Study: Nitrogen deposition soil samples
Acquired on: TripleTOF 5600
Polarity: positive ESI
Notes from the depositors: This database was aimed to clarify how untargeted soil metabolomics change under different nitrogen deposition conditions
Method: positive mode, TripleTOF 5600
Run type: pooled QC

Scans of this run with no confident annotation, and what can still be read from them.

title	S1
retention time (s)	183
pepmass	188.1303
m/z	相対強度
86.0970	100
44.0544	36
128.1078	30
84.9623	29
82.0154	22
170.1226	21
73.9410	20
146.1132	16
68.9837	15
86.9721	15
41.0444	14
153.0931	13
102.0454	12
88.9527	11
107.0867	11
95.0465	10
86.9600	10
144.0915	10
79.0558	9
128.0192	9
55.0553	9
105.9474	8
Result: Losses from the precursor: H2O + NH3 to 153.0931. Fragments with one fitting formula: 86.0970 C5H12N+, 55.0553 C4H7+.

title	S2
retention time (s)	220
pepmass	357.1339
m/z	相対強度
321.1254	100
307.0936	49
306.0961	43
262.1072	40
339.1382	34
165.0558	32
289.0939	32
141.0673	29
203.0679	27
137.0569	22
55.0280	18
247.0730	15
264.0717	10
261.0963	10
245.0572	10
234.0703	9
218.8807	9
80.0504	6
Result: The ion is C20H21O6+. This scan alone may not settle the call. Some main peaks are unassigned, so the spectrum may be mixed.

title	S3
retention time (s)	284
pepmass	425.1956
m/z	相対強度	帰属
323.1299	100	C20H19O4+
263.1073	37	C18H15O2+
248.0950	29
291.1020	25	C19H15O3+
247.0833	18
276.0800	13
231.0890	10
203.0870	10	C16H11+
85.0698	8
Result: The ion is C25H29O6+. This scan alone may not settle the call.

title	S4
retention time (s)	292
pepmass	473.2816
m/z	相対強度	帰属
473.2785	100	precursor
130.0648	46	C9H8N+
455.2688	31	C30H35N2O2+ loss of H2O
269.1924	25	C19H25O+
132.0804	19	C9H10N+
324.1989	18	C21H26NO2+
427.2439	9
185.0657	8
246.1172	7
218.1289	6
455.2500	6
195.0333	6
211.0867	4	C13H11N2O+
191.0995	4
178.0886	4
121.1005	3	C9H13+
383.1982	3	C27H27O2+ loss of C3H10N2O
83.0523	3
266.1527	2	C18H20NO+
257.0788	2
Result: Tentatively cortistatin A, CN(C)C1CC23CCC4(O2)C(=CCC2(C)C(c5ccc6ccncc6c5)CCC42)C=C3C(O)C1O (C30H36N2O3, [M+H]+). This scan alone may not settle the call.
Candidates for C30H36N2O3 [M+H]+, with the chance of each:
cortistatin A, CN(C)C1CC23CCC4(O2)C(=CCC2(C)C(c5ccc6ccncc6c5)CCC42)C=C3C(O)C1O: 62%
none of these: 38%

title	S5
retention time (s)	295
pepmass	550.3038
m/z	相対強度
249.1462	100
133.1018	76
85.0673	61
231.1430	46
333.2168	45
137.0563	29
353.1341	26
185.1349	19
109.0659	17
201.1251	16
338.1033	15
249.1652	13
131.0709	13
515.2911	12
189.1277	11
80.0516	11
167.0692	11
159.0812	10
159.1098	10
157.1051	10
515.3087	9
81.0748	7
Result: Tentative composition C29H44NO9+.

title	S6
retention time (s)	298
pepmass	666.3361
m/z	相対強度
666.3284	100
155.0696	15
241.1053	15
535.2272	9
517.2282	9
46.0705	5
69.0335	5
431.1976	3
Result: Formula candidates: C30H52NO15+ (score 0.13, explains 88%).

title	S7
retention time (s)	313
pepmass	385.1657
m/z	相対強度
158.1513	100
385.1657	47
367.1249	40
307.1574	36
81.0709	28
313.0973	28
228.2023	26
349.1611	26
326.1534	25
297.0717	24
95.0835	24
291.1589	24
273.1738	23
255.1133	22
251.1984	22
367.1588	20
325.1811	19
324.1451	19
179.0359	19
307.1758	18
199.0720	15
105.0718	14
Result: The ion is C22H25O6+. This scan alone may not settle the call. Some main peaks are unassigned, so the spectrum may be mixed.

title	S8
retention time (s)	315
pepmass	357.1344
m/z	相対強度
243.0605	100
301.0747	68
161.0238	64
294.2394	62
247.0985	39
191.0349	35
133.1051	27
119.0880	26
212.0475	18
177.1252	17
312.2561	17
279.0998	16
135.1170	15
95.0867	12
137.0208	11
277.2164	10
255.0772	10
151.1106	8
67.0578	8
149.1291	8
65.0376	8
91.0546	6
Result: Tentative composition C20H21O6+. This scan alone may not settle the call. Some main peaks are unassigned, so the spectrum may be mixed.

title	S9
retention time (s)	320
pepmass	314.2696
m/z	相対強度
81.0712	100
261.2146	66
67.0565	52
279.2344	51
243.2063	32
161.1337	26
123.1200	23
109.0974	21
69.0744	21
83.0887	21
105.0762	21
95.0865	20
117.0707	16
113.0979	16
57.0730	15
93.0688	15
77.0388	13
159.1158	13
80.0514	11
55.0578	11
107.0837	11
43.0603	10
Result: The ion is C18H36NO3+. This scan alone may not settle the call. Some main peaks are unassigned, so the spectrum may be mixed.

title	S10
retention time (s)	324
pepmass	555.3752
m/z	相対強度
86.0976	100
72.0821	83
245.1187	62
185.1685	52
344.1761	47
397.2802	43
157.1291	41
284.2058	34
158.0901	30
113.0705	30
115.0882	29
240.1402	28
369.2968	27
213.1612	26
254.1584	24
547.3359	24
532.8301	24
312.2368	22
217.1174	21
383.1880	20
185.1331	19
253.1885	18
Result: Fragments with one fitting formula: 86.0976 C5H12N+, 72.0821 C4H10N+.

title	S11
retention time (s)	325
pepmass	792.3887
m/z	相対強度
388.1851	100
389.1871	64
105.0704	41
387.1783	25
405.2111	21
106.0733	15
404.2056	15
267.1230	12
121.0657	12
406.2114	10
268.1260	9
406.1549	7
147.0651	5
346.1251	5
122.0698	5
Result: Fragments with one fitting formula: 121.0657 C8H9O+, 105.0704 C8H9+.

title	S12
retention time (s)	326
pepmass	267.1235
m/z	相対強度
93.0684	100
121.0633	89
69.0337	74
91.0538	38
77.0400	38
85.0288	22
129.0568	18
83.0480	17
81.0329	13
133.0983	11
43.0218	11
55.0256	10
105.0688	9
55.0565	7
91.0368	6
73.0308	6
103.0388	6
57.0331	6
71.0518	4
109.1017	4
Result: The ion is C14H19O5+.

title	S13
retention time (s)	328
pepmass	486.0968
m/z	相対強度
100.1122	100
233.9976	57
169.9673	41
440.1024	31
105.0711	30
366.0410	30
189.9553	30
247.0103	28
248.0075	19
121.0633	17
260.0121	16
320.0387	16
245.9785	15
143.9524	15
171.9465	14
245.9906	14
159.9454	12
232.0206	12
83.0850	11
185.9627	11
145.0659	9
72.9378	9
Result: Fragments with one fitting formula: 105.0711 C8H9+, 100.1122 C6H14N+, 83.0850 C6H11+.

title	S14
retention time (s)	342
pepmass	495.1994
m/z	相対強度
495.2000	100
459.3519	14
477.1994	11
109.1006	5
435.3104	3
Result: The ion is C26H32NaO8+. Another ion of the same compound would help confirm this.

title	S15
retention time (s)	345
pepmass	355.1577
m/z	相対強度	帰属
123.0439	100	C7H7O2+
299.0903	33	C17H15O5+ loss of C4H8
147.0436	17	C9H7O2+
177.0513	17
355.1606	16
67.0547	6	C5H7+
250.9634	6
269.0820	6	C16H13O4+ loss of C5H10O
95.0482	5	C6H7O+
284.0663	5
267.0584	5
137.0563	4
211.0721	4
161.0612	4	C10H9O2+
Result: Likely formula C21H22O5 ([M+H]+, ion C21H23O5+).
Candidates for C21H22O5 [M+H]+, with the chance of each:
Dehydroglyasperin C, COc1c2c(cc(O)c1CC=C(C)C)OCC(c1ccc(O)cc1O)=C2: 9%
Edudiol, COc1c(CC=C(C)C)c(O)cc2c1C1Oc3cc(O)ccc3C1CO2: 8%
COc1c2c(cc3c1C1Oc4cc(O)ccc4C1CO3)OC(C)(C)CC2 (in silico): 4%
none of these: 79%

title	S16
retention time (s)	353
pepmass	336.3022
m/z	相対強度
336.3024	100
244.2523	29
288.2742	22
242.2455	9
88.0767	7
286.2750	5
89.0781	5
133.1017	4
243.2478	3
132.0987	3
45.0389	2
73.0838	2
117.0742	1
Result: Tentative composition C18H40NO4+. The selected precursor is its M+2 isotope peak.

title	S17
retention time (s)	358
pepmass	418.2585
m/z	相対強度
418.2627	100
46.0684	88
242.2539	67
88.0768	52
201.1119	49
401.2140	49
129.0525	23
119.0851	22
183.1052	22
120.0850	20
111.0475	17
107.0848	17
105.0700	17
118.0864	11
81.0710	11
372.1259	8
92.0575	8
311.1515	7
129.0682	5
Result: Fragments with one fitting formula: 118.0864 C5H12NO2+, 105.0700 C8H9+, 88.0768 C4H10NO+, 81.0710 C6H9+.

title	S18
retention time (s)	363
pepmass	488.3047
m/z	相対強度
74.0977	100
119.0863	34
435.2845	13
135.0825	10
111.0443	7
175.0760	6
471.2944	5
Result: Fragments with one fitting formula: 119.0863 C9H11+, 74.0977 C4H12N+.

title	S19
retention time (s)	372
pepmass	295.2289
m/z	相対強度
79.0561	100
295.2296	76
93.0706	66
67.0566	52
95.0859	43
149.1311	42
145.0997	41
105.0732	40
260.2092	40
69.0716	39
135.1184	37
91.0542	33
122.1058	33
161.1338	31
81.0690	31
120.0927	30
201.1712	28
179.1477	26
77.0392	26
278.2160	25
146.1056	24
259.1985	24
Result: Tentative composition C18H31O3+. Some main peaks are unassigned, so the spectrum may be mixed.

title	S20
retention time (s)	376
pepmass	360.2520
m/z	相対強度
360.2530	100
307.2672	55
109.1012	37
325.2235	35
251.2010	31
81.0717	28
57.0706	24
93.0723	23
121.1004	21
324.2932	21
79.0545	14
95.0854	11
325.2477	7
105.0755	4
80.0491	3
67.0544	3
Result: The ion is C20H35NNaO3+. Another ion of the same compound would help confirm this.

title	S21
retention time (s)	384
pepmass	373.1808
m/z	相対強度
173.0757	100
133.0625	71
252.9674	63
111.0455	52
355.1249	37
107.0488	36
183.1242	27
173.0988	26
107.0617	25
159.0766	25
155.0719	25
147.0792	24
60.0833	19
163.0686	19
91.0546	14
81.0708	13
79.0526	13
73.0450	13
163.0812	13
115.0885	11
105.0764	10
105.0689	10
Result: Fragments with one fitting formula: 111.0455 C6H7O2+, 91.0546 C7H7+, 81.0708 C6H9+.

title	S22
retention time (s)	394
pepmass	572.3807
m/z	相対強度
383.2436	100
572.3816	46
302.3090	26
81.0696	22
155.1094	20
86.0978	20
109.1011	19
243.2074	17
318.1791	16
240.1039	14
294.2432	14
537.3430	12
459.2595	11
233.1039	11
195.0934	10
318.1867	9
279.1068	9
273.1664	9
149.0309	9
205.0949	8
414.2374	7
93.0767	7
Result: Losses from the precursor: H2O + NH3 to 537.3430. Fragments with one fitting formula: 109.1011 C8H13+, 86.0978 C5H12N+, 81.0696 C6H9+.
